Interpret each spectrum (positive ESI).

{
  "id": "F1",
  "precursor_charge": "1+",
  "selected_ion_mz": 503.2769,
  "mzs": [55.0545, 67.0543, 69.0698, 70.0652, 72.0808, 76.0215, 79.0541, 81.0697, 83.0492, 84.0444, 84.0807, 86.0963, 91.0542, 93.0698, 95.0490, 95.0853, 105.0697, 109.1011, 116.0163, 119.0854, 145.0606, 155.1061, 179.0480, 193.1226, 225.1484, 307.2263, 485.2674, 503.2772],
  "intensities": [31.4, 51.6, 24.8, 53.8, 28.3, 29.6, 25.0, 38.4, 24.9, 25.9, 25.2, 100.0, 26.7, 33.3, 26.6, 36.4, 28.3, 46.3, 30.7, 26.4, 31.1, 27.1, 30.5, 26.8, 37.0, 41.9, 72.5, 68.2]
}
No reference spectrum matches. Tentative formulas, best first: C24H43N2O7S+ (score 0.33, explains 100%). Neutral losses: H2O to 485.2674. Low-mass fragments fit 145.0606 C5H9N2O3+, 119.0854 C9H11+, 109.1011 C8H13+, 105.0697 C8H9+, 95.0853 C7H11+, 95.0490 C6H7O+, 93.0698 C7H9+, 91.0542 C7H7+, 86.0963 C5H12N+, 84.0807 C5H10N+, 84.0444 C4H6NO+, 83.0492 C5H7O+, 81.0697 C6H9+, 79.0541 C6H7+, 72.0808 C4H10N+, 70.0652 C4H8N+, 69.0698 C5H9+, 67.0543 C5H7+, 55.0545 C4H7+. Often a marker: 91.0542 (benzyl or tropylium), 86.0963 (leucine or isoleucine immonium), 84.0807 (lysine or pipecolate immonium); isomers are possible. tR 159 s.

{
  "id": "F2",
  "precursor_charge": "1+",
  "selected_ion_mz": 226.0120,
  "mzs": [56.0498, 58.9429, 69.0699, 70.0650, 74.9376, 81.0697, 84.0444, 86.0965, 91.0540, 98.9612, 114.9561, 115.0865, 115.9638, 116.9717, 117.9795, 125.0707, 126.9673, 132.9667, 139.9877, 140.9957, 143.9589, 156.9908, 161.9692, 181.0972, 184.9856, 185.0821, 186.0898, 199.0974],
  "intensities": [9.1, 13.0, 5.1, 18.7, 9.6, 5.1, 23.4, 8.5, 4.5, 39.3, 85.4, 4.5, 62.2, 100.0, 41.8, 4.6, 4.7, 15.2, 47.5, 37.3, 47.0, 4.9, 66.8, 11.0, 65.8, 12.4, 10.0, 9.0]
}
Reads as inorganic or metal-containing ion. Estimated probability 0.80. tR 322 s.

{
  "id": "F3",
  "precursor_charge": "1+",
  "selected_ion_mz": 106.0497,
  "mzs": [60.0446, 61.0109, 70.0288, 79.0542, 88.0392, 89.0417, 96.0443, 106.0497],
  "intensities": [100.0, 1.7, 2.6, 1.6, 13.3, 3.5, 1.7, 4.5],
  "ion": ["C2H6NO+ loss of CH2O2", "", "", "", "C3H6NO2+ loss of H2O", "", "", "C3H8NO3+ precursor"]
}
Likely SERINE, NC(CO)C(=O)O (C3H7NO3, [M+H]+). Estimated probability 0.79. tR 144 s.
Structure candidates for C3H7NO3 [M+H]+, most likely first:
- SERINE, NC(CO)C(=O)O, p=79%
- not listed, p=21%

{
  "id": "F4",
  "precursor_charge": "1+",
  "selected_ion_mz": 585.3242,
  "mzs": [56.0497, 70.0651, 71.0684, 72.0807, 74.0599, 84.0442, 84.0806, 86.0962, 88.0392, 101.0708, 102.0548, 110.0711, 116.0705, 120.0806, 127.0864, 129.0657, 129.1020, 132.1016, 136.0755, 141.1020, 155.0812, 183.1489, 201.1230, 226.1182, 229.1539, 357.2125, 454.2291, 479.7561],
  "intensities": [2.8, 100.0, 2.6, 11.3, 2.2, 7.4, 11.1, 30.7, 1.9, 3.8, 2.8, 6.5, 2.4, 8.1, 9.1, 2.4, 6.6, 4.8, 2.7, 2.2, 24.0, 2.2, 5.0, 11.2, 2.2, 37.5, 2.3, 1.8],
  "ion": ["", "C4H8N+", "", "C4H10N+", "", "C4H6NO+", "C5H10N+", "C5H12N+", "", "", "", "C5H8N3+", "", "C8H10N+", "C6H11N2O+", "", "C6H13N2O+", "C6H14NO2+", "", "", "C7H11N2O2+", "", "C9H17N2O3+", "C10H16N3O3+", "", "", "", ""]
}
Ion C26H45N6O9+, likely [M+H]+ of C26H44N6O9; structure open. Estimated probability 0.89. tR 141 s.

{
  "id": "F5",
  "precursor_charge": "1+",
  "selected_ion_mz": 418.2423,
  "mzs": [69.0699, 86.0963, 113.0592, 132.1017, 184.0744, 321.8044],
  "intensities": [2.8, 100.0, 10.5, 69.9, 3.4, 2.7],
  "ion": ["", "C5H12N+", "C6H9O2+", "C6H14NO2+", "", ""]
}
Best ion formula, uncertain: C20H36NO8+. Estimated probability 0.57. tR 226 s.

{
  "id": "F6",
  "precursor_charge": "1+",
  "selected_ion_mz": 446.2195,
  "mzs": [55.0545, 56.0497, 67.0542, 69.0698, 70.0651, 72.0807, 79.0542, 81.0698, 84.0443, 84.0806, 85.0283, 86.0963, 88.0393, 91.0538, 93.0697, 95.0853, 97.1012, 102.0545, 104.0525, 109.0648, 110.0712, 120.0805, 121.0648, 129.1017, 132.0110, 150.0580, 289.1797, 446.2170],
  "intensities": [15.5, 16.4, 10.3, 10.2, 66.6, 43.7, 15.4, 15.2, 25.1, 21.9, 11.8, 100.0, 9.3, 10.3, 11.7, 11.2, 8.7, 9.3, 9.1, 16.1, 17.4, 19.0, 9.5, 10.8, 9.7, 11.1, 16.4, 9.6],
  "ion": ["C4H7+", "C3H6N+", "C5H7+", "C5H9+", "C4H8N+", "C4H10N+", "C6H7+", "C6H9+", "C4H6NO+", "C5H10N+", "C4H5O2+", "C5H12N+", "C3H6NO2+", "C7H7+", "C7H9+", "C7H11+", "C7H13+", "C4H8NO2+", "C4H10NS+", "C7H9O+", "", "C8H10N+", "C8H9O+", "", "C4H6NO2S+", "C5H12NO2S+", "C18H25O3+", "C21H36NO7S+ precursor"]
}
Best ion formula, uncertain: C21H36NO7S+. Another ion of the same compound would help confirm this. Estimated probability 0.68. tR 147 s.

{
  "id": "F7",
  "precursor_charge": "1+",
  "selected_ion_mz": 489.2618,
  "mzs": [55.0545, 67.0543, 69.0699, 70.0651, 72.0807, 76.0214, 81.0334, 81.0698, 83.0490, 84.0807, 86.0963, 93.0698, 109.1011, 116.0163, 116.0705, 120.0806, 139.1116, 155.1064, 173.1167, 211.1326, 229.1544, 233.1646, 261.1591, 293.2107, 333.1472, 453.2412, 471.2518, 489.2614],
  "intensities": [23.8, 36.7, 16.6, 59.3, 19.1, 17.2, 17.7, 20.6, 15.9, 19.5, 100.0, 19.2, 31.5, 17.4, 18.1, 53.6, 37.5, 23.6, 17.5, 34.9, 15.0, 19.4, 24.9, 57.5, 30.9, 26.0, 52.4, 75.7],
  "ion": ["C4H7+", "C5H7+", "C5H9+", "C4H8N+", "C4H10N+", "C2H6NS+", "C5H5O+", "C6H9+", "C5H7O+", "C5H10N+", "C5H12N+", "C7H9+", "C8H13+", "C4H6NOS+", "C5H10NO2+", "C8H10N+", "C9H15O+", "C9H15O2+", "C9H17O3+", "C12H19O3+", "C11H21N2O3+", "C14H21N2O+", "C15H21N2O2+", "C18H29O3+", "C14H25N2O5S+", "C23H37N2O5S+ loss of 2 H2O", "C23H39N2O6S+ loss of H2O", "C23H41N2O7S+ precursor"]
}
Best ion formula, uncertain: C23H41N2O7S+. Another ion of the same compound would help confirm this. Estimated probability 0.56. tR 151 s.

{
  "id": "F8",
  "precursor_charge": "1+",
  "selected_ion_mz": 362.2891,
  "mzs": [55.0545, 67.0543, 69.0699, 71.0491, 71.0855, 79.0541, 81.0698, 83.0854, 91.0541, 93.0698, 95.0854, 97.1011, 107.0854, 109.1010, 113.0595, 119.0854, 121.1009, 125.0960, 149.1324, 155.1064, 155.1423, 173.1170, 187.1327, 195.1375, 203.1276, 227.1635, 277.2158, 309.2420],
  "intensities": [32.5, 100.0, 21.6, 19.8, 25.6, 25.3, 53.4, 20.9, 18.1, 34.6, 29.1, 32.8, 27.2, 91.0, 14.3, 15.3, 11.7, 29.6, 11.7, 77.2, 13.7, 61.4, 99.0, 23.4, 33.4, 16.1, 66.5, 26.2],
  "ion": ["C4H7+", "C5H7+", "C5H9+", "C4H7O+", "C5H11+", "C6H7+", "C6H9+", "C6H11+", "C7H7+", "C7H9+", "C7H11+", "C7H13+", "C8H11+", "C8H13+", "C6H9O2+", "C9H11+", "C9H13+", "C8H13O+", "C11H17+", "C9H15O2+", "C10H19O+", "C9H17O3+", "C10H19O3+", "C12H19O2+", "C10H19O4+", "", "C18H29O2+ loss of CH11NO3", "C19H33O3+ loss of 2 H2O + NH3"]
}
Ion C19H40NO5+, likely [M+NH4]+ of C19H36O5; structure open. Class: Fatty Acyls. Estimated probability 0.99. tR 166 s.

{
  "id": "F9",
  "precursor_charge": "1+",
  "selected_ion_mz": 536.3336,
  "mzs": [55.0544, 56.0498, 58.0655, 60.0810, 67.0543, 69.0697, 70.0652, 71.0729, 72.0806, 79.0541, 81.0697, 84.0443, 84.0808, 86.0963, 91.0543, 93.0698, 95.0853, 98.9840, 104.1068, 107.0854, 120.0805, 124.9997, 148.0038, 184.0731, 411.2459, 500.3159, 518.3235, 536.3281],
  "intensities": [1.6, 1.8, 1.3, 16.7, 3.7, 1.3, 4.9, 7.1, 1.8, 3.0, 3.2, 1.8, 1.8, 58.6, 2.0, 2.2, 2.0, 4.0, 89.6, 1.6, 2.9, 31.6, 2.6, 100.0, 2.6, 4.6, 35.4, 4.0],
  "ion": ["", "", "", "C3H10N+", "", "", "C4H8N+", "", "", "", "", "", "", "C5H12N+", "", "", "", "H4O4P+", "C5H14NO+", "", "", "C2H6O4P+", "", "C5H15NO4P+", "", "", "C26H49NO7P+ loss of H2O", "C26H51NO8P+ precursor"]
}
Ion C26H51NO8P+, likely [M+H]+ of C26H50NO8P; structure open. Class: Glycerophospholipids. Estimated probability 0.96. tR 163 s.

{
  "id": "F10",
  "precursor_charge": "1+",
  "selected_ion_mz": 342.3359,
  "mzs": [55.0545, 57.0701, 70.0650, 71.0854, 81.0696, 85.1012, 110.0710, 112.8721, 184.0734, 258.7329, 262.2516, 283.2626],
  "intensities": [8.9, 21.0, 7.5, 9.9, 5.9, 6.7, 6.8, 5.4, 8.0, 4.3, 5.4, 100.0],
  "ion": ["C4H7+", "C4H9+", "C4H8N+", "C5H11+", "C6H9+", "C6H13+", "", "", "", "", "C18H32N+ loss of C3H12O2", "C18H35O2+ loss of C3H9N"]
}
Tentatively hexadecanoylcholine, CCCCCCCCCCCCCCCC(=O)OCC[N+](C)(C)C or a related isomer (C21H44NO2, [M]+). Estimated probability 0.52. tR 266 s.
Structure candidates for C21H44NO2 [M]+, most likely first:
- hexadecanoylcholine, CCCCCCCCCCCCCCCC(=O)OCC[N+](C)(C)C, p=40%
- not listed, p=60%

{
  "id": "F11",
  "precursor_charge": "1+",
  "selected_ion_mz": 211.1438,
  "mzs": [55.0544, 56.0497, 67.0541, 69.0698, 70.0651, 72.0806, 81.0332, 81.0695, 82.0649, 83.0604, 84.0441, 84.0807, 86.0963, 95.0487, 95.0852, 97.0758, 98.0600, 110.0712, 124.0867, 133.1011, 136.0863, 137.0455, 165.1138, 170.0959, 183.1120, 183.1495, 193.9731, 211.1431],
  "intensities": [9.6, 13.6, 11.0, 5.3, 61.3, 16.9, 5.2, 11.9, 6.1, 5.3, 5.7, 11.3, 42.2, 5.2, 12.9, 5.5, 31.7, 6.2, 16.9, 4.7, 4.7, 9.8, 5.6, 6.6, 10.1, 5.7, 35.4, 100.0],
  "ion": ["C4H7+", "C3H6N+", "C5H7+", "C5H9+", "C4H8N+", "C4H10N+", "C5H5O+", "C6H9+", "C5H8N+", "C4H7N2+", "C4H6NO+", "C5H10N+", "C5H12N+", "C6H7O+", "C7H11+", "C5H9N2+", "C5H8NO+", "", "", "C10H13+ loss of CH6N2O2", "", "", "", "", "C9H15N2O2+ loss of C2H4", "C10H19N2O+ loss of CO", "", "C11H19N2O2+ precursor"]
}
[M+H]+ of C11H18N2O2; probably Cyclo(proline-leucine), CC(C)CC1NC(=O)C2CCCN2C1=O or a near isomer. Estimated probability 0.82. tR 230 s.
Structure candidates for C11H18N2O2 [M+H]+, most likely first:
- Cyclo(proline-leucine), CC(C)CC1NC(=O)C2CCCN2C1=O, p=34%
- not listed, p=66%

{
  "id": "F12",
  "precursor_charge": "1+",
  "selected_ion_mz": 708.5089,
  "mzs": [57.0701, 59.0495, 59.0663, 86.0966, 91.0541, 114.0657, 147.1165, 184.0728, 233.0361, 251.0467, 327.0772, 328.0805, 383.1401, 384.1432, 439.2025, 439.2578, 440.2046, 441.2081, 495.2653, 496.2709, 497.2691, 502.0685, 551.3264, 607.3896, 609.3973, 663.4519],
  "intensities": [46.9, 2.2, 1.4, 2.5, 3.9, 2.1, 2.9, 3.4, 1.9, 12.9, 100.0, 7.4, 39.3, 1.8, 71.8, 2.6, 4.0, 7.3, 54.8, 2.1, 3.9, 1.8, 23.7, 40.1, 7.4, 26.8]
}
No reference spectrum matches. No confident formula. Neutral losses: C2H7N to 663.4519. Low-mass fragments fit 57.0701 C4H9+. tR 298 s.

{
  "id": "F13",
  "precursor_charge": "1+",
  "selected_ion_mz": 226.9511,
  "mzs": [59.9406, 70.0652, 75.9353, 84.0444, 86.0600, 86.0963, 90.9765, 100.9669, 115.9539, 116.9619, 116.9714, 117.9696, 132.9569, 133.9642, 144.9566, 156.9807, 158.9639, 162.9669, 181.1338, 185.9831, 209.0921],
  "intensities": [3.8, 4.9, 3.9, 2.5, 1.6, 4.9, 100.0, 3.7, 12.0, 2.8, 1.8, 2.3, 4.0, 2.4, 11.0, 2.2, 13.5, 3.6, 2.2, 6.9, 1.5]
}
Reads as inorganic or metal-containing ion. Estimated probability 0.65. tR 339 s.

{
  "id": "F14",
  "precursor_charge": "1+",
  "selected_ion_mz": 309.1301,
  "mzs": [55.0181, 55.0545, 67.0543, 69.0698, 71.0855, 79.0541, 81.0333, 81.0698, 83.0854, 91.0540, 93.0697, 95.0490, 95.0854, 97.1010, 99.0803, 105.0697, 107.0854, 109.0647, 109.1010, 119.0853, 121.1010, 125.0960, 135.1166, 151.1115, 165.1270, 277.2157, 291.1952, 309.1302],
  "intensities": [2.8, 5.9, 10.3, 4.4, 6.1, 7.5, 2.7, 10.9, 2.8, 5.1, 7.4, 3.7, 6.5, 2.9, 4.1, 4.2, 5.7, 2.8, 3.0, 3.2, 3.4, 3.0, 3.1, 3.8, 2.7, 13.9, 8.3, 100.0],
  "ion": ["C3H3O+", "C4H7+", "C5H7+", "C5H9+", "C5H11+", "C6H7+", "C5H5O+", "C6H9+", "C6H11+", "C7H7+", "C7H9+", "C6H7O+", "C7H11+", "C7H13+", "C6H11O+", "C8H9+", "C8H11+", "C7H9O+", "C8H13+", "C9H11+", "C9H13+", "C8H13O+", "C10H15+", "C10H15O+", "C11H17O+", "", "", "C14H22NaO6+ precursor"]
}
Ion C14H22NaO6+, likely [M+Na]+ of C14H22O6; structure open. Another ion of the same compound would help confirm this. Estimated probability 0.74. tR 165 s.

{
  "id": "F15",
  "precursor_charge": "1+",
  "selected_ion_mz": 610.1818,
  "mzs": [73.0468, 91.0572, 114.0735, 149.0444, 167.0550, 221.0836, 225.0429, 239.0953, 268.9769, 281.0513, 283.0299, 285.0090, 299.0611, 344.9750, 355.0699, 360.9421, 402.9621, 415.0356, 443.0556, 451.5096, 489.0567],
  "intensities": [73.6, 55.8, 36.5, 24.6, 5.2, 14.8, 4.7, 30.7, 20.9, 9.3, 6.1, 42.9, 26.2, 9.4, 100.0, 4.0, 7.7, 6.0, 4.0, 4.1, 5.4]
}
Reads as siloxane background ion. Estimated probability 0.95. tR 321 s.

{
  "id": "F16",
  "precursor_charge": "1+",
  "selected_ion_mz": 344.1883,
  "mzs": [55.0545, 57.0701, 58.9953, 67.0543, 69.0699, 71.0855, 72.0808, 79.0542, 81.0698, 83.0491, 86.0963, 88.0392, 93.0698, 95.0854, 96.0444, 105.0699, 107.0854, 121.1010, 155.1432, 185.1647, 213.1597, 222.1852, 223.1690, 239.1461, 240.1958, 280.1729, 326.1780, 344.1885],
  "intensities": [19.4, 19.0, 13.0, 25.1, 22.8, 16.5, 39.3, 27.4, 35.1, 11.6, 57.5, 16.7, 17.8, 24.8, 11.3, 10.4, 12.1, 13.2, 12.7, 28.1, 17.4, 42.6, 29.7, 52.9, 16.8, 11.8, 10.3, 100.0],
  "ion": ["C4H7+", "C4H9+", "C2H3S+", "C5H7+", "C5H9+", "C5H11+", "C4H10N+", "C6H7+", "C6H9+", "C5H7O+", "C5H12N+", "C3H6NO2+", "C7H9+", "C7H11+", "C5H6NO+", "C8H9+", "C8H11+", "C9H13+", "C10H19O+", "", "", "C14H24NO+", "C14H23O2+", "C14H23OS+", "C14H26NO2+", "C16H26NOS+ loss of CH2O2 + H2O", "C17H28NO3S+ loss of H2O", "C17H30NO4S+ precursor"]
}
Ion C17H30NO4S+, likely [M+H]+ of C17H29NO4S; structure open. A better scan would help confirm this. Estimated probability 0.73. tR 160 s.

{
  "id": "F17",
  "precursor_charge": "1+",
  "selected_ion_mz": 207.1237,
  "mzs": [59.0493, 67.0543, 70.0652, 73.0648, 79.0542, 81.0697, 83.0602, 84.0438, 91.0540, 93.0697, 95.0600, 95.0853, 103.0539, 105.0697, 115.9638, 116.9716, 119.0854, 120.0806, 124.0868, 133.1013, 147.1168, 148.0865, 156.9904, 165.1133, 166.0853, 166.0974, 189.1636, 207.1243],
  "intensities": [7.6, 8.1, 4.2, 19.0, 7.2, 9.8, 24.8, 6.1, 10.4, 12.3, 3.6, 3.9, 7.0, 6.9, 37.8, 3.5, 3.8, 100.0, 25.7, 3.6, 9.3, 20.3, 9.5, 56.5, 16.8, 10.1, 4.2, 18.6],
  "ion": ["C3H7O+", "C5H7+", "C4H8N+", "C4H9O+", "C6H7+", "C6H9+", "C4H7N2+", "C4H6NO+", "C7H7+", "C7H9+", "", "", "C8H7+", "C8H9+", "", "", "", "C8H10N+ loss of C2H5N3O", "C6H10N3+ loss of C4H5NO", "", "", "C8H10N3+ loss of C2H5NO", "", "C8H13N4+ loss of C2H2O", "C7H10N4O+•", "C8H12N3O+ loss of C2H3N", "", "C10H15N4O+ precursor"]
}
Best ion formula, uncertain: C10H15N4O+. Estimated probability 0.75. tR 221 s.

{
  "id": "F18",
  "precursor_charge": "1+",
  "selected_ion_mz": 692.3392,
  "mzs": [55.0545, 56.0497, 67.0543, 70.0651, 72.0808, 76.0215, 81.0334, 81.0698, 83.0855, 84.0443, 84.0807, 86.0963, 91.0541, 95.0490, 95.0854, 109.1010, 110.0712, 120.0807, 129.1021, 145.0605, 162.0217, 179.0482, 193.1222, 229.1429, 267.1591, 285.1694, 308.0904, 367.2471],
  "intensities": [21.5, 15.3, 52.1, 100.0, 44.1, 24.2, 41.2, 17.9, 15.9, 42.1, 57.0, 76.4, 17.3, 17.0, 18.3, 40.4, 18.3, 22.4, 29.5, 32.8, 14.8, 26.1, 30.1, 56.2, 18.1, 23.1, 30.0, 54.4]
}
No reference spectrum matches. No confident formula. Low-mass fragments fit 145.0605 C5H9N2O3+, 129.1021 C6H13N2O+, 120.0807 C8H10N+, 110.0712 C5H8N3+, 109.1010 C8H13+, 95.0854 C7H11+, 95.0490 C6H7O+, 91.0541 C7H7+, 86.0963 C5H12N+, 84.0807 C5H10N+, 84.0443 C4H6NO+, 83.0855 C6H11+, 81.0698 C6H9+, 81.0334 C5H5O+, 72.0808 C4H10N+, 70.0651 C4H8N+, 67.0543 C5H7+, 56.0497 C3H6N+, 55.0545 C4H7+. Often a marker: 120.0807 (phenylalanine immonium), 110.0712 (histidine immonium), 91.0541 (benzyl or tropylium); isomers are possible. tR 153 s.

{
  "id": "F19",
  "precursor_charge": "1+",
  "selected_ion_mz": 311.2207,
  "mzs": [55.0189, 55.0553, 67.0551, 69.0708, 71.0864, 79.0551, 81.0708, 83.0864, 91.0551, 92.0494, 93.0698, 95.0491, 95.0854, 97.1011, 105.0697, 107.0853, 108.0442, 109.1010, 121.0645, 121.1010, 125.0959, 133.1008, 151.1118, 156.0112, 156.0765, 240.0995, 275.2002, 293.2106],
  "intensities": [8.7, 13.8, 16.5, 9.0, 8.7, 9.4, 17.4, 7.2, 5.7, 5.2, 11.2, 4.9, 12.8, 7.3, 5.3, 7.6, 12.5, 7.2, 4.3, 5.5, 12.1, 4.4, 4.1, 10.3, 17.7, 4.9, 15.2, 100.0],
  "ion": ["", "", "", "", "C5H11+", "", "", "C6H11+", "", "", "C7H9+", "C6H7O+", "C7H11+", "C7H13+", "C8H9+", "C8H11+", "", "C8H13+", "C8H9O+", "C9H13+", "C8H13O+", "C10H13+", "C10H15O+", "", "", "", "C18H27O2+ loss of 2 H2O", "C18H29O3+ loss of H2O"]
}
Composition C18H31O4+; not identified further. A better scan would help confirm this. Estimated probability 0.98. tR 177 s.

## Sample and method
Source: Mus musculus
Mass spectrometer: Q Exactive
Study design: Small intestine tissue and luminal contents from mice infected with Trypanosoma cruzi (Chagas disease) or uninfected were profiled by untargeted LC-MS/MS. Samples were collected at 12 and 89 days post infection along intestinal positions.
Distance from anus: 10 cm
Setting: ileum
Material: small intestine tissue
Treatment: uninfected control
Health: healthy
Method: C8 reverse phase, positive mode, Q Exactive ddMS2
Time: 89 days post infection
Title: Mice GIMap Small-Intestine Positive
